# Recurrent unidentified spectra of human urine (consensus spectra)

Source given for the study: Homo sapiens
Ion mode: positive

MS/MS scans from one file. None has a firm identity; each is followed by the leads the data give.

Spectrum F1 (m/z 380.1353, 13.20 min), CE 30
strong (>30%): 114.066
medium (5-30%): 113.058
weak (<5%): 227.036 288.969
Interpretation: Tentative composition C18H22NO8+. This ion alone may not settle the call. Much of the strong signal is not assigned to this ion.

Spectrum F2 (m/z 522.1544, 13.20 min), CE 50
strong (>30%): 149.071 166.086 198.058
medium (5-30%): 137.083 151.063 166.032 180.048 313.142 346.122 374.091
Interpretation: Small ions: 149.071 C8H9N2O+. Formula candidates: C23H28N3O9S+ (score 0.37, explains 100%). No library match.

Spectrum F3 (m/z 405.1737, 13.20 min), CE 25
strong (>30%): 229.141 [C10H22NaO4+]
medium (5-30%): 405.173 [C16H30NaO10+ (precursor)]
weak (<5%): 229.083
Interpretation: Tentative composition C16H30NaO10+. Confidence 0.59.

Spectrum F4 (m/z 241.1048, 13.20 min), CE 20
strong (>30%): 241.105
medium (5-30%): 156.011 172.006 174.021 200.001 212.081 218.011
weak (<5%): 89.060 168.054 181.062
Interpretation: Small ions: 89.060 C4H9O2+. Commonly read as 89.060 (polyethylene glycol unit), though other structures fit. No formula scored well. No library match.

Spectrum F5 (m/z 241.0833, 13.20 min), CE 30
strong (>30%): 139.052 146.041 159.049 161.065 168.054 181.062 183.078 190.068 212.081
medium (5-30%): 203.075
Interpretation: Losses from the precursor: C2H4O2 to 181.062. No formula scored well. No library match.

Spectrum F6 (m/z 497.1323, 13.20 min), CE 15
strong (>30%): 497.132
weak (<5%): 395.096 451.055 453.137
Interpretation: Probably not a sample metabolite as such: iron adduct ion, FeC18H33O12+. This scan alone may not settle the call. Confidence 0.76.

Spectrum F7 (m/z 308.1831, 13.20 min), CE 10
strong (>30%): 249.109 [C12H18NaO4+ (C3H9N lost)] 308.183 [C15H27NNaO4+ (precursor)]
medium (5-30%): 250.113 267.078 285.088
Interpretation: Tentatively the lipid CAR 8:1 (C15H27NO4, [M+Na]+). Confidence 0.62.

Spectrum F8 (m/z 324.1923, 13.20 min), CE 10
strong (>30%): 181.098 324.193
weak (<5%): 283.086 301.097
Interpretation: Formula candidates: C16H26N3O4+ (score 0.83, explains 49%). If right, neutral C16H25N3O4, [M+H]+. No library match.

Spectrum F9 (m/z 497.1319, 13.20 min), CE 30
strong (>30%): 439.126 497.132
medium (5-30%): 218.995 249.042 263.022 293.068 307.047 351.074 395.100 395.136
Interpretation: Probably not a sample metabolite as such: iron adduct ion, FeC18H33O12+. Confidence 0.77.

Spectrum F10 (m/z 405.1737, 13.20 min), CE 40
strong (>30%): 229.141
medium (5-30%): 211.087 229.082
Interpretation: Losses from the precursor: C6H8O6 to 229.141. No formula scored well. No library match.

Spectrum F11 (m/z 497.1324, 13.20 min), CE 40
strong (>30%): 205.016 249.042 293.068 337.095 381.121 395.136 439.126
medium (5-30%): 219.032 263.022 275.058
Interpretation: Probably not a sample metabolite as such: iron adduct ion, FeC18H33O12+. Confidence 0.77.

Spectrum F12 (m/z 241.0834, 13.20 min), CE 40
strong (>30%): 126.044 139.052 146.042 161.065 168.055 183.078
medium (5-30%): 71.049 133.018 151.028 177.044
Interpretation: Small ions: 71.049 C4H7O+. No formula scored well. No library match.

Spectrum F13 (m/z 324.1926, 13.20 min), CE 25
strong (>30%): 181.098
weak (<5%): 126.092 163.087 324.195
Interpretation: Formula candidates: C16H26N3O4+ (score 0.80, explains 82%). If right, neutral C16H25N3O4, [M+H]+. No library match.

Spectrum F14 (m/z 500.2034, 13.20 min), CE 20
strong (>30%): 500.203 [C25H30N3O8+ (precursor)]
medium (5-30%): 324.171 [C19H22N3O2+]
weak (<5%): 455.145 [C23H23N2O8+ (C2H7N lost)]
Interpretation: Ion formula C25H30N3O8+; adduct and structure open. Confidence 0.95.

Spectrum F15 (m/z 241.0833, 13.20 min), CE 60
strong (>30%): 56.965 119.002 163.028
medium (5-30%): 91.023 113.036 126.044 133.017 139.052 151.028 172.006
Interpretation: Probably not a sample metabolite as such: calcium adduct ion, CaC6H19NO6+. Confidence 0.58.

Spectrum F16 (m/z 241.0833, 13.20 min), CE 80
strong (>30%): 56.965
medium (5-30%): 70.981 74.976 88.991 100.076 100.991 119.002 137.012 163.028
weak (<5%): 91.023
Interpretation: Probably not a sample metabolite as such: calcium adduct ion, CaC6H19NO6+. Confidence 0.58.

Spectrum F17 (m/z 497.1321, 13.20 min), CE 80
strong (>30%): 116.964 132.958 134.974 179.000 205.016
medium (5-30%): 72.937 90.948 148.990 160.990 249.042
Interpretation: Probably not a sample metabolite as such: iron adduct ion, FeC18H33O12+. Confidence 0.78.

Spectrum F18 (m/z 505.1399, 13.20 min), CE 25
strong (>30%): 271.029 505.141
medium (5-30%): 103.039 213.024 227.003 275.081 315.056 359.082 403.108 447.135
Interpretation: Losses from the precursor: C6H10O4 to 359.082. Small ions: 103.039 C4H7O3+. No formula scored well. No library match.

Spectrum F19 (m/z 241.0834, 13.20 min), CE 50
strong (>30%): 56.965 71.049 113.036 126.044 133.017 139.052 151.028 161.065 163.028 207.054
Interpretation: Small ions: 71.049 C4H7O+. No formula scored well. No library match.

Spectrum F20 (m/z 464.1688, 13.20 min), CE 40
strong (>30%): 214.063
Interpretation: Formula candidates: C24H27NNaO7+ (score 0.55, explains 94%); C19H31NO10P+ (score 0.41, explains 94%). If right, neutral C24H27NO7, [M+Na]+. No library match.

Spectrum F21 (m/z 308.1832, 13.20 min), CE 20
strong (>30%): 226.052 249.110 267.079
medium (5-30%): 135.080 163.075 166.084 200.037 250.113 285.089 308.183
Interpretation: Tentatively the lipid CAR 8:1 (C15H27NO4, [M+Na]+). Much of the strong signal is not assigned to this ion.

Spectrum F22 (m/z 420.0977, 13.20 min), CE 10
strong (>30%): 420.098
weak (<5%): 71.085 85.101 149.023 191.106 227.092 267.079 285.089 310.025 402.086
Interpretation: Losses from the precursor: H2O to 402.086. Small ions: 71.085 C5H11+. No formula scored well. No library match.

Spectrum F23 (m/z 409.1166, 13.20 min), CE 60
strong (>30%): 223.063 [C11H12ClN2O+] 230.037 [C13H9ClNO+] 238.050 [C11H11ClN2O2+•] 258.032 [C14H9ClNO2+] 266.045 [C12H11ClN2O3+•] 302.022
medium (5-30%): 200.026 [C12H7ClN+] 228.021 [C13H7ClNO+] 229.029 274.027 [C14H9ClNO3+]
Interpretation: Ion C19H22ClN2O6+, likely [M+NH4]+ of C19H18ClNO6; structure open. Confidence 0.86.

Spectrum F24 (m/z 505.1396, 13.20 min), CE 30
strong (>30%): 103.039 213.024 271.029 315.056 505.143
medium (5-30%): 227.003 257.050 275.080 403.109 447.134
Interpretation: Small ions: 103.039 C4H7O3+. Formula candidates: C22H25N4O8S+ (score 0.19, explains 100%). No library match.

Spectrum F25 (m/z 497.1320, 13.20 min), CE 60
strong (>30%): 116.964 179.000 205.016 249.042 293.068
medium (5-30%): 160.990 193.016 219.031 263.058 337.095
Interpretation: Probably not a sample metabolite as such: iron adduct ion, FeC18H33O12+. Confidence 0.78.

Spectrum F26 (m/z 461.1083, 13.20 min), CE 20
strong (>30%): 285.076 [C16H13O5+]
Interpretation: Tentative composition C22H21O11+. Confidence 0.89.

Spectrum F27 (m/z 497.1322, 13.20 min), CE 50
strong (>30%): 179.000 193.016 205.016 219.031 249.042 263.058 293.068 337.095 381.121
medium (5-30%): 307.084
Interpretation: Probably not a sample metabolite as such: iron adduct ion, FeC18H33O12+. This scan alone may not settle the call. Confidence 0.76.

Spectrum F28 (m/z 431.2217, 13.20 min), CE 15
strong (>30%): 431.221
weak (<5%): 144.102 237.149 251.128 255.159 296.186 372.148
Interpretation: Losses from the precursor: C3H9N to 372.148. Formula candidates: C20H35N2O6S+ (score 0.69, explains 100%). If right, neutral C20H34N2O6S, [M+H]+. If C20H35N2O6S+: peaks explained: 372.148 C17H26NO6S+, 296.186 C16H26NO4+, 255.159 C14H23O4+, 251.128 C14H19O4+, 237.149 C14H21O3+, 144.102 C7H14NO2+. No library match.

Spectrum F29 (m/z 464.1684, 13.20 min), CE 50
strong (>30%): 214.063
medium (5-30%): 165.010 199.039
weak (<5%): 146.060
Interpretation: Formula candidates: C19H31NO10P+ (score 0.85, explains 91%). If C19H31NO10P+: assigned ions: 214.063 C9H13NO3P+, 199.039 C12H7O3+, 146.060 C9H8NO+. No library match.

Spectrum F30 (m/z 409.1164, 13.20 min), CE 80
strong (>30%): 167.073 [C12H9N+•] 173.015 [C11H6Cl+] 177.057 [C13H7N+•] 195.068 [C10H12ClN2+] 200.026 [C12H7ClN+] 210.055 [C13H8NO2+] 223.063 [C11H12ClN2O+] 229.029 230.037 [C13H9ClNO+] 238.050 [C11H11ClN2O2+•]
Interpretation: Ion C19H22ClN2O6+, likely [M+H]+ of C19H21ClN2O6; structure open. This scan alone may not settle the call. Confidence 0.71.

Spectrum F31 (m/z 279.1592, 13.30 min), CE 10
strong (>30%): 149.023 [C8H5O3+] 256.908 262.119
medium (5-30%): 166.086 205.086 [C12H13O3+ (C4H10O lost)] 233.070 238.898 255.896 274.919 279.158 [C16H23O4+ (precursor)]
Interpretation: [M+H]+ of C16H22O4; a weak lead is Dibutyl phthalate, CCCCOC(=O)c1ccccc1C(=O)OCCCC or something close to it. Class: Benzene and substituted derivatives. Confidence 0.67.
Candidates for C16H22O4 [M+H]+, with the chance of each: Dibutyl phthalate, CCCCOC(=O)c1ccccc1C(=O)OCCCC 44%; Butyl isobutyl phthalate, CCCCOC(=O)c1ccccc1C(=O)OCC(C)C 7%; Diisobutyl phthalate, CC(C)COC(=O)c1ccccc1C(=O)OCC(C)C 4%; something else 45%

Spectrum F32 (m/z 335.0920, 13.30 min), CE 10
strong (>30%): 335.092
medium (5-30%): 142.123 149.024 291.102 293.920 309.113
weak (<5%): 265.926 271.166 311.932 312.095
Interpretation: Losses from the precursor: CO2 to 291.102. Small ions: 142.123 C8H16NO+. No formula scored well. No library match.

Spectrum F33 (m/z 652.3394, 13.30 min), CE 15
strong (>30%): 459.280 [C20H43O11+]
medium (5-30%): 89.060 [C4H9O2+] 133.086 [C6H13O3+] 177.112 [C8H17O4+] 652.339 [C26H54NO17+ (precursor)]
Interpretation: Ion C26H54NO17+, likely [M+NH4]+ of C26H50O17; structure open. Class: Organooxygen compounds. This scan alone may not settle the call. Confidence 0.91.
Candidates for C26H50O17 [M+NH4]+, with the chance of each: O=C(O)C1OC(OCCOCCOCCOCCOCCOCCOCCOCCOCCOCCO)C(O)C(O)C1O (in silico) 14%; something else 86%

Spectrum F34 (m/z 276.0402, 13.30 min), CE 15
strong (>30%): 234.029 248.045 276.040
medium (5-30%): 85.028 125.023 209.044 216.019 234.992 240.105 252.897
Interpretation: Losses from the precursor: CO to 248.045, C2H2O to 234.029. Small ions: 85.028 C4H5O2+. Formula candidates: C6H16NO7P2+ (score 0.21, explains 54%). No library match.
